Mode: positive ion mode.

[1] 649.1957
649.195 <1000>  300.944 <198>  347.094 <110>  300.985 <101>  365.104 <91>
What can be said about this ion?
C25H38NaO18+; most likely C25H38O18 as [M+Na]+. No structure assigned. Retention 113 s. CE 40.

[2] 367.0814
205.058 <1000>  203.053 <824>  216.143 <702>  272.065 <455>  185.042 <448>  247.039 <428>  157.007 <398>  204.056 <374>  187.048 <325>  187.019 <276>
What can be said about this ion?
Formula: undetermined. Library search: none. The spectrum may be mixed. Retention 113 s. CE 40.

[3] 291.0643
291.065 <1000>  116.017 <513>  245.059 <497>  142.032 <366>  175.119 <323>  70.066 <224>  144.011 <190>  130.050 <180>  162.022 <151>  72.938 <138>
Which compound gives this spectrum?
Tentative composition C10H15N2O6S+. The spectrum may be mixed. Retention 111 s. CE 40.
Chance of each structure for C10H16N2O7S [M+H-H2O]+: O=C(O)CCC(NC(CS)C(=O)NCC(=O)O)C(=O)O (in silico) 0.17; not listed 0.83
Fragment ions: 70.066 C4H8N+; 116.017 C4H6NOS+; 130.050 C5H8NO3+; 142.032 C6H8NOS+; 144.011 C5H6NO2S+; 162.022 C5H8NO3S+; 291.065 C10H15N2O6S+ precursor

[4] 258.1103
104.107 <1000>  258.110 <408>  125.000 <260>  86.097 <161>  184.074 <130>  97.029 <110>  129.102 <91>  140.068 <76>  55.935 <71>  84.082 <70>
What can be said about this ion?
Low-mass fragments fit 129.102 C6H13N2O+, 104.107 C5H14NO+, 97.029 C5H5O2+, 86.097 C5H12N+, 84.082 C5H10N+. Possible markers: 104.107 (choline). Tentative formulas, best first: C8H21NO6P+ 0.44. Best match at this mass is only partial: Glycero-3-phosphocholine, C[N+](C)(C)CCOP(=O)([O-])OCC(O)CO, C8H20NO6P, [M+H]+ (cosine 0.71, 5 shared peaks). Retention 112 s. CE 40.

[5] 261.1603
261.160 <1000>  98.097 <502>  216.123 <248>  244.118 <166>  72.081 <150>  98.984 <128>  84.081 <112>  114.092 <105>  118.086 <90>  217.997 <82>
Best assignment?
Low-mass fragments fit 114.092 C6H12NO+, 98.097 C6H12N+, 84.081 C5H10N+, 72.081 C4H10N+. Possible markers: 84.081 (lysine or pipecolate immonium). Formula: undetermined. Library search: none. Retention 112 s. CE 40.

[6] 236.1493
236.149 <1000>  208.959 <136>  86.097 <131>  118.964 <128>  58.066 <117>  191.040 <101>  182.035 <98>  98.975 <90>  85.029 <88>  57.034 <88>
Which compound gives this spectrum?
Tentative composition C10H22NO5+. This spectrum alone may not be enough to confirm it. The spectrum may be mixed. Retention 112 s. CE 40.

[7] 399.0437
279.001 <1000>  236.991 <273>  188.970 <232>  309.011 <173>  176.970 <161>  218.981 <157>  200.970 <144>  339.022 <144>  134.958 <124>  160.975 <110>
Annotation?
Mass differences fit C2H4O2 to 339.022, C6H10O5 to 236.991, C6H12O6 to 218.981. Formula: undetermined. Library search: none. Retention 112 s. CE 40.

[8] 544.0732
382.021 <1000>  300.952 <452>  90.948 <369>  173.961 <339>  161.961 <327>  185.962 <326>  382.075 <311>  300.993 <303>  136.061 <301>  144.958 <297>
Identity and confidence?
Likely inorganic or metal-containing ion. The spectrum may be mixed. Retention 111 s. CE 40.

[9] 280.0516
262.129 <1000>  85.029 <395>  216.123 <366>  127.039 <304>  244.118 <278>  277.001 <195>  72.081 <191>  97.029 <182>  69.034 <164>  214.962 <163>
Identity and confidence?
Low-mass fragments fit 72.081 C4H10N+, 69.034 C4H5O+. Formula: undetermined. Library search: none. The spectrum may be mixed. Retention 113 s. CE 40.

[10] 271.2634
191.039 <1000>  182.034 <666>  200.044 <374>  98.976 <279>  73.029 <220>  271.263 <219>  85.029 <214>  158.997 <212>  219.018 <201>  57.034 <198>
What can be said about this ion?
Tentative composition C17H35O2+. This scan alone may not settle the call. Much of the strong signal is not assigned to this ion. The spectrum may be mixed. Retention 111 s. CE 40.

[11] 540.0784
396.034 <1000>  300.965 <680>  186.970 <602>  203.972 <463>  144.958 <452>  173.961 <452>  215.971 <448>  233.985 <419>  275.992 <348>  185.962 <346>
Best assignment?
Likely inorganic or metal-containing ion. Retention 113 s. CE 40.

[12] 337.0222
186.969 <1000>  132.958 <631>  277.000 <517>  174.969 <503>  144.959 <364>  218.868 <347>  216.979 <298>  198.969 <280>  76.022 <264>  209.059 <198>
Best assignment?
Likely inorganic or metal-containing ion. Retention 111 s. CE 40.

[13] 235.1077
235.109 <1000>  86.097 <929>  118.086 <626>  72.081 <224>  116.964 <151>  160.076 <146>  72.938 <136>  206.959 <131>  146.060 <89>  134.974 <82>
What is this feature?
Tentative composition C12H15N2O3+. The spectrum may be mixed. Retention 112 s. CE 40.

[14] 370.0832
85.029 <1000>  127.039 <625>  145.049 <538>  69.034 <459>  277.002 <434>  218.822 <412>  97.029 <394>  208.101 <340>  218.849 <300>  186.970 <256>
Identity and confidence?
Low-mass fragments fit 127.039 C6H7O3+, 97.029 C5H5O2+, 85.029 C4H5O2+, 69.034 C4H5O+. Formula: undetermined. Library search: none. Retention 113 s. CE 40.

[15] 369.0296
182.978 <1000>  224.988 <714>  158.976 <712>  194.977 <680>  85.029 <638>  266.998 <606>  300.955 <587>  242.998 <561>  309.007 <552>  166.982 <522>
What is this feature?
Low-mass fragments fit 85.029 C4H5O2+. Formula: undetermined. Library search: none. Retention 112 s. CE 40.

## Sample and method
Species: Triticum aestivum
MS platform: Thermo Q Exactive HF-X Orbitrap
Method: positive polarity, C18
Material: grain
Strain: Zhoumai 22
Extract: 80% methanol
Sample: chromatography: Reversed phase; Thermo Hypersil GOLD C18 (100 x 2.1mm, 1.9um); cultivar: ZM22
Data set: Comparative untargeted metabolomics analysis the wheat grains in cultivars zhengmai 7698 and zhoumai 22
